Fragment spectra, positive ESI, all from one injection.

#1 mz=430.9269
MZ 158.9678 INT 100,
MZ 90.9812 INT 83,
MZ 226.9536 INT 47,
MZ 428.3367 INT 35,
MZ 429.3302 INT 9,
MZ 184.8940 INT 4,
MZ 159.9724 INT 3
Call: Likely inorganic or metal-containing ion. Estimated probability 0.80. RT = 12.2 min

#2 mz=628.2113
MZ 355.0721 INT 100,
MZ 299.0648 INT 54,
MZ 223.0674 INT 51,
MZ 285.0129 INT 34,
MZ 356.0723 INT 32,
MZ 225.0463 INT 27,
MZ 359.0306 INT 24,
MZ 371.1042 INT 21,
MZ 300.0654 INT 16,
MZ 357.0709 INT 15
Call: Likely siloxane background ion. Estimated probability 0.95. RT = 9.1 min

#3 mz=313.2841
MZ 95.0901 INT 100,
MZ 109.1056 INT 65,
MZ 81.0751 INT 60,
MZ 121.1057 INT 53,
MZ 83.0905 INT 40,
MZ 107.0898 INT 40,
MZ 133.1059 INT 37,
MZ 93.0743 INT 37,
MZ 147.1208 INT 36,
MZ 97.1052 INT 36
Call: Ion formula probably C18H37N2O2+. This scan alone may not settle the call. Some main peaks are unassigned, so the spectrum may be mixed. RT = 7.8 min

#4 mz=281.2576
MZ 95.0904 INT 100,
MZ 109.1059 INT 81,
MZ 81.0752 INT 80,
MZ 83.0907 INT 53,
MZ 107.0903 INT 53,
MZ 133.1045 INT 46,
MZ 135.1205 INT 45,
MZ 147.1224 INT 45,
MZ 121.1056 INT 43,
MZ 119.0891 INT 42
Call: No formula scored well. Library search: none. RT = 6.8 min

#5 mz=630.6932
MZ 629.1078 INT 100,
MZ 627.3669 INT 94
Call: Likely inorganic or metal-containing ion. This scan alone may not settle the call. Estimated probability 0.68. RT = 11.5 min

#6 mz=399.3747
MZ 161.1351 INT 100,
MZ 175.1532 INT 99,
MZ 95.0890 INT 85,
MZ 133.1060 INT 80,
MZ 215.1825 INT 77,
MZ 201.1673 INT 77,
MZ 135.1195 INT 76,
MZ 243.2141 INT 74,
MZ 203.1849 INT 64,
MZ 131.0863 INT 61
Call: Ion formula probably C27H47N2+. RT = 7.7 min

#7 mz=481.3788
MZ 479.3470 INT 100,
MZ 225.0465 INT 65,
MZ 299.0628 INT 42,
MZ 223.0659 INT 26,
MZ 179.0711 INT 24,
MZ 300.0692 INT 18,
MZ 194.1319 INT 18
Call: Likely siloxane background ion. This scan alone may not settle the call. Estimated probability 0.93. RT = 7.9 min

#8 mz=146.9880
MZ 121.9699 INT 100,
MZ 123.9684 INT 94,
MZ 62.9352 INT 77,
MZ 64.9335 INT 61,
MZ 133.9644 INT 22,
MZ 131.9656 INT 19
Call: Likely inorganic or metal-containing ion. Estimated probability 0.80. RT = 10.6 min

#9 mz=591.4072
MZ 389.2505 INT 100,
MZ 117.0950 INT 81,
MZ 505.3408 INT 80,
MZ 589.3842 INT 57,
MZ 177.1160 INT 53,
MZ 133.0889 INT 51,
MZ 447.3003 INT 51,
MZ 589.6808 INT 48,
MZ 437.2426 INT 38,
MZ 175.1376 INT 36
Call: No formula scored well. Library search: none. RT = 8.7 min

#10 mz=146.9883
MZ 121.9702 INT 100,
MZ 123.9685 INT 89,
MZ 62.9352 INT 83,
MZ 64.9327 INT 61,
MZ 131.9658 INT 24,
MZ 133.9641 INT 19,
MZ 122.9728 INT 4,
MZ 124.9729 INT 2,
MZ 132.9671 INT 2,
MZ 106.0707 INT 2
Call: Likely inorganic or metal-containing ion. Estimated probability 0.80. RT = 12.2 min

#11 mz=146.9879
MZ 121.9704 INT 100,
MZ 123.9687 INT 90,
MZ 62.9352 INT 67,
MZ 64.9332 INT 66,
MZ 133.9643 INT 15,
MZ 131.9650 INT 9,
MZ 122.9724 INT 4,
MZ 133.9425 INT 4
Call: Likely inorganic or metal-containing ion. Estimated probability 0.80. RT = 10.1 min

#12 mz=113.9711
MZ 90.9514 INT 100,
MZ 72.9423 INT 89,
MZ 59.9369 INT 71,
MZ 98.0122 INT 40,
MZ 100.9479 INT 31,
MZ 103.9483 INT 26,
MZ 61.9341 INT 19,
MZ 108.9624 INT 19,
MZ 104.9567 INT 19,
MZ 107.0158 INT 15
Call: Likely inorganic or metal-containing ion. Estimated probability 0.80. RT = 12.3 min

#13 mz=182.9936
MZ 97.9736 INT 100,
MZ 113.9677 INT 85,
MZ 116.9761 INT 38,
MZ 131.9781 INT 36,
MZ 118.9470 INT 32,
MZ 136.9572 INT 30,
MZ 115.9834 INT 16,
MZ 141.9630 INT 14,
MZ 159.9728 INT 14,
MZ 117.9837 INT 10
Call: Likely inorganic or metal-containing ion. Estimated probability 0.80. RT = 12.4 min

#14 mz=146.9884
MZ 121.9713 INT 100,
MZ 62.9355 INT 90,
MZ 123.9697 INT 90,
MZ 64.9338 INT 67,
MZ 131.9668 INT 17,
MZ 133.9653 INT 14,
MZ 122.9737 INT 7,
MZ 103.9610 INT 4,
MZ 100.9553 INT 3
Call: Likely inorganic or metal-containing ion. Estimated probability 0.80. RT = 11.6 min

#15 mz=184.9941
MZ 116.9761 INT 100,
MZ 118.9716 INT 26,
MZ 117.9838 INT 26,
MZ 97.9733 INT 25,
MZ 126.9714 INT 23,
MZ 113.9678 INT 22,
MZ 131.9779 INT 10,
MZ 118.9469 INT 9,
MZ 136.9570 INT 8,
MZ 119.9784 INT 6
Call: Likely inorganic or metal-containing ion. Estimated probability 0.80. RT = 12.3 min

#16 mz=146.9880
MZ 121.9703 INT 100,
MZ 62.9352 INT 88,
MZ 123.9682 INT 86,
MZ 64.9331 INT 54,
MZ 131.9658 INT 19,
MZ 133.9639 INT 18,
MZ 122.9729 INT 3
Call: Likely inorganic or metal-containing ion. Estimated probability 0.80. RT = 11.1 min

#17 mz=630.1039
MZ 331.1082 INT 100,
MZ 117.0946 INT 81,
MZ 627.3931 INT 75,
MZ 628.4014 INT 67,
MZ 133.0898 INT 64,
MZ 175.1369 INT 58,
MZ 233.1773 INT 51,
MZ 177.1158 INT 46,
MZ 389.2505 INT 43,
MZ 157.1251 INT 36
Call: Likely siloxane background ion. This scan alone may not settle the call. Estimated probability 0.93. RT = 9.0 min

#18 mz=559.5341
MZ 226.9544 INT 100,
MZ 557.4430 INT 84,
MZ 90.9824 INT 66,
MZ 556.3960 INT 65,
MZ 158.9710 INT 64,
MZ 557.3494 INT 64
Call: Likely inorganic or metal-containing ion. This scan alone may not settle the call. Estimated probability 0.76. RT = 11.6 min

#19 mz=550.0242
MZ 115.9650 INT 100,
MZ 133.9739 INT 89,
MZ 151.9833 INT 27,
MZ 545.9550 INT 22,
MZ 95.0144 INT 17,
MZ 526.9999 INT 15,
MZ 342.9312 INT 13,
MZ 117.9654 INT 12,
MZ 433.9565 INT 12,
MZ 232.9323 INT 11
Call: Likely inorganic or metal-containing ion. Estimated probability 0.80. RT = 12.5 min

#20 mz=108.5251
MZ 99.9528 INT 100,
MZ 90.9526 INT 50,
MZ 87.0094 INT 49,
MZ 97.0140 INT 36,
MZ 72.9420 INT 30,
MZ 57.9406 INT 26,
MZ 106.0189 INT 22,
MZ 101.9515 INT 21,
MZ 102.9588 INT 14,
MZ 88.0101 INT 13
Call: Likely inorganic or metal-containing ion. Estimated probability 0.80. RT = 12.3 min

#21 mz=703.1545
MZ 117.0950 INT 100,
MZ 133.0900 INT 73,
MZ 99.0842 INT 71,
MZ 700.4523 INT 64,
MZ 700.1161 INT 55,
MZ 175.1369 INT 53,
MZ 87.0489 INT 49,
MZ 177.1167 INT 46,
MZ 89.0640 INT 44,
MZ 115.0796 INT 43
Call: Likely siloxane background ion. This scan alone may not settle the call. Estimated probability 0.80. RT = 9.5 min

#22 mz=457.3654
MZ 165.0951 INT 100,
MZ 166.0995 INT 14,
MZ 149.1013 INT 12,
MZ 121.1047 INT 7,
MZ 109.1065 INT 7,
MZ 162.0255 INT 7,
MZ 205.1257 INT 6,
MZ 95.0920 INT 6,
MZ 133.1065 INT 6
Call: Ion formula probably C30H49O3+. This scan alone may not settle the call. RT = 8.1 min

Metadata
Organism or sample type: Mus musculus
Acquired on: impact
Preparation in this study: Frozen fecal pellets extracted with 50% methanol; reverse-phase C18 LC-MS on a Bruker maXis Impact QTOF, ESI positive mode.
Sample metadata: latitude and longitude as deposited: 32.84 N, 117.26 W; infection phase: post; method: LC-MS C18 positive ESI, maXis Impact; treatment: Trypanosoma cruzi infection (CL+Luc); health: Chagas disease (infected); material: feces; time: day 49 post-infection; extract: 50% methanol
